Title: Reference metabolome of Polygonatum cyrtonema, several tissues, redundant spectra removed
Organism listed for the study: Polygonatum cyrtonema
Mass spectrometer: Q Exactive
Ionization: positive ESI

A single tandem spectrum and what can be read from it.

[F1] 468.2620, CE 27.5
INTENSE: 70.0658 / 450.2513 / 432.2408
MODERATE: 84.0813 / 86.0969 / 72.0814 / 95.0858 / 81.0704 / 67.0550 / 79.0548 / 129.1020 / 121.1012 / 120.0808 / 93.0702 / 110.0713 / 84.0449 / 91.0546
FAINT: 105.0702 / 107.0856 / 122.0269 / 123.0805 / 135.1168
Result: Precursor loses 2 H2O to 432.2408. Low-mass fragments fit 135.1168 C10H15+, 129.1020 C6H13N2O+, 123.0805 C8H11O+, 121.1012 C9H13+, 120.0808 C8H10N+, 110.0713 C5H8N3+, 107.0856 C8H11+, 105.0702 C8H9+, 95.0858 C7H11+, 93.0702 C7H9+, 91.0546 C7H7+, 86.0969 C5H12N+, 84.0813 C5H10N+, 84.0449 C4H6NO+, 81.0704 C6H9+, 79.0548 C6H7+, 72.0814 C4H10N+, 70.0658 C4H8N+. Possible markers: 120.0808 (phenylalanine immonium), 110.0713 (histidine immonium), 91.0546 (benzyl or tropylium). Ranked ion formulas (unconfirmed): C24H39ClN3O4+ (92% of fragment height).
